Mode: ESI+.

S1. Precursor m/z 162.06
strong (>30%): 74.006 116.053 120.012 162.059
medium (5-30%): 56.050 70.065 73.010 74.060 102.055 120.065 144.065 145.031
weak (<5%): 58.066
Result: Fragments with one fitting formula: 102.055 C4H8NO2+, 74.060 C3H8NO+, 70.065 C4H8N+, 56.050 C3H6N+. RT = 8.4 min

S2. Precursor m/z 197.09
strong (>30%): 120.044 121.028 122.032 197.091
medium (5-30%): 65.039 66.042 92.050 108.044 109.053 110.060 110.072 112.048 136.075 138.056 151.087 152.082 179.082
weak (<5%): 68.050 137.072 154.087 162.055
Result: Fragments with one fitting formula: 152.082 C7H10N3O+, 121.028 C7H5O2+, 120.044 C7H6NO+, 110.060 C6H8NO+, 108.044 C6H6NO+. RT = 8.4 min

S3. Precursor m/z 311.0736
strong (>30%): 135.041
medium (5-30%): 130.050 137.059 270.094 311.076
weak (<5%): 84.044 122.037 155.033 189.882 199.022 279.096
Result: Fragments with one fitting formula: 130.050 C5H8NO3+. RT = 8.4 min

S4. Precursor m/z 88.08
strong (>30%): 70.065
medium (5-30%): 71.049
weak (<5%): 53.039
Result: No confident match or formula. RT = 8.4 min

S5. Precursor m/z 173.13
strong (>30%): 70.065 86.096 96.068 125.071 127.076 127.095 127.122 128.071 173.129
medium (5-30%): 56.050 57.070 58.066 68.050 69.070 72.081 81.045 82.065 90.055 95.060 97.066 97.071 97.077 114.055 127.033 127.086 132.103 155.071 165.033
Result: Fragments with one fitting formula: 114.055 C5H8NO2+, 90.055 C3H8NO2+, 82.065 C5H8N+, 72.081 C4H10N+, 70.065 C4H8N+, 69.070 C5H9+, 68.050 C4H6N+, 58.066 C3H8N+, 57.070 C4H9+, 56.050 C3H6N+. Commonly read as 70.065 (proline immonium), though other structures fit. RT = 8.5 min

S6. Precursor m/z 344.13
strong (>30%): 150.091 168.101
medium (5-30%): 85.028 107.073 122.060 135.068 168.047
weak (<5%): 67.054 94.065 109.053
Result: Fragments with one fitting formula: 150.091 C9H12NO+, 122.060 C7H8NO+. RT = 8.5 min

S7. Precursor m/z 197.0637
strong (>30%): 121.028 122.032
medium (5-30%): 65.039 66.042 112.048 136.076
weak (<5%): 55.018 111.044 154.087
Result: The ion is C9H10NO4+. What was isolated is the M+1 isotope of that ion. RT = 8.6 min

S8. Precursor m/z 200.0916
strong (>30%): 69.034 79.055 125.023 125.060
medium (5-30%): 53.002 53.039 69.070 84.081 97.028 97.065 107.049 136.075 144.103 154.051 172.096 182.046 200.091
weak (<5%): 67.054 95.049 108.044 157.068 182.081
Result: Fragments with one fitting formula: 125.060 C7H9O2+, 107.049 C7H7O+, 97.065 C6H9O+, 97.028 C5H5O2+, 84.081 C5H10N+, 79.055 C6H7+, 69.070 C5H9+, 69.034 C4H5O+, 53.039 C4H5+. RT = 8.6 min

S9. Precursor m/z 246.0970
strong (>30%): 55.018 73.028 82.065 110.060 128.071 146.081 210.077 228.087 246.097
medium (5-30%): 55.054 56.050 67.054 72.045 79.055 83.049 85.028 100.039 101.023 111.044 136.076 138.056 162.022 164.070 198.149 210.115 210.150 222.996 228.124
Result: Fragments with one fitting formula: 146.081 C6H12NO3+, 136.076 C8H10NO+, 111.044 C6H7O2+, 110.060 C6H8NO+, 101.023 C4H5O3+, 100.039 C4H6NO2+, 83.049 C5H7O+, 82.065 C5H8N+, 79.055 C6H7+, 73.028 C3H5O2+, 72.045 C3H6NO+, 67.054 C5H7+, 56.050 C3H6N+, 55.054 C4H7+, 55.018 C3H3O+. RT = 8.6 min

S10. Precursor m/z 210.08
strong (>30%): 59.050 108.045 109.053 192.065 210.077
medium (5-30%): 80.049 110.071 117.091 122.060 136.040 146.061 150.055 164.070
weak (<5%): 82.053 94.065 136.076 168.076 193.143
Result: Fragments with one fitting formula: 117.091 C6H13O2+, 110.071 C5H8N3+, 80.049 C5H6N+, 59.050 C3H7O+. RT = 8.7 min

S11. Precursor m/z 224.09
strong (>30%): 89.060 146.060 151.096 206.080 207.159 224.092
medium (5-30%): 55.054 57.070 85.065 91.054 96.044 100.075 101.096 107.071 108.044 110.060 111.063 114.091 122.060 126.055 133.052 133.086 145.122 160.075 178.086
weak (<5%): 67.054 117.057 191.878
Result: Fragments with one fitting formula: 133.086 C6H13O3+, 126.055 C6H8NO2+, 122.060 C7H8NO+, 114.091 C6H12NO+, 110.060 C6H8NO+, 108.044 C6H6NO+, 101.096 C6H13O+, 100.075 C5H10NO+, 96.044 C5H6NO+, 91.054 C7H7+, 89.060 C4H9O2+, 85.065 C5H9O+, 57.070 C4H9+, 55.054 C4H7+. Commonly read as 133.086 (polyethylene glycol unit), 89.060 (polyethylene glycol unit), though other structures fit. RT = 8.7 min

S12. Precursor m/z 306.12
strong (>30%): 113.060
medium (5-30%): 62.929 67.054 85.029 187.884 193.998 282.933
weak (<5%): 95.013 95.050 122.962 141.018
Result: Fragments with one fitting formula: 113.060 C6H9O2+, 85.029 C4H5O2+, 67.054 C5H7+. RT = 8.8 min

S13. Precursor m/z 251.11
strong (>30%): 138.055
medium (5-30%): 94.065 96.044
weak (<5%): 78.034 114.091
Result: Fragments with one fitting formula: 96.044 C5H6NO+, 94.065 C6H8N+. RT = 8.8 min

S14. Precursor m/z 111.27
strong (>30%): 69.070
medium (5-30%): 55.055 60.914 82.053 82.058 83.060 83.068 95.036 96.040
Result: No confident match or formula. RT = 9.0 min

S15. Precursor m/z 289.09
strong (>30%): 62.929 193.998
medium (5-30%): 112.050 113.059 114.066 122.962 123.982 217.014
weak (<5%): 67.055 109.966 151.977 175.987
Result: Fragments with one fitting formula: 114.066 C4H8N3O+. RT = 9.0 min

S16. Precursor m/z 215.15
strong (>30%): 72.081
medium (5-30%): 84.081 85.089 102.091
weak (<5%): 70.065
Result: Fragments with one fitting formula: 102.091 C5H12NO+, 84.081 C5H10N+, 72.081 C4H10N+. RT = 9.0 min

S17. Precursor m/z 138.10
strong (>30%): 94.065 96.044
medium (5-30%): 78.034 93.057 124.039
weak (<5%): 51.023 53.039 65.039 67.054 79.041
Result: Unassigned. RT = 9.1 min

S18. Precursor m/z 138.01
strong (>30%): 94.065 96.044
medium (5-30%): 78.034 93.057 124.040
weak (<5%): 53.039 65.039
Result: Fragments with one fitting formula: 78.034 C5H4N+. RT = 9.1 min

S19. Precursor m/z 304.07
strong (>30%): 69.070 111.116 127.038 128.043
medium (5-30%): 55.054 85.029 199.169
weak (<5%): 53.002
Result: Fragments with one fitting formula: 85.029 C4H5O2+, 69.070 C5H9+, 55.054 C4H7+. RT = 9.1 min

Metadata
Organism: Homo sapiens
Acquired on: Q Exactive
Preparation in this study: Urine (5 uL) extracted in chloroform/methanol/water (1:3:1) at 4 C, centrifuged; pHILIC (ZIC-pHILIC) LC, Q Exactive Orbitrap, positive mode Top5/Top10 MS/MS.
Clinical group: resistant hypertension patients
Material: urine
Smoking: Smoker
Extract: chloroform/methanol/water (1:3:1)
Method: pHILIC, Q Exactive, positive mode MS/MS
Title: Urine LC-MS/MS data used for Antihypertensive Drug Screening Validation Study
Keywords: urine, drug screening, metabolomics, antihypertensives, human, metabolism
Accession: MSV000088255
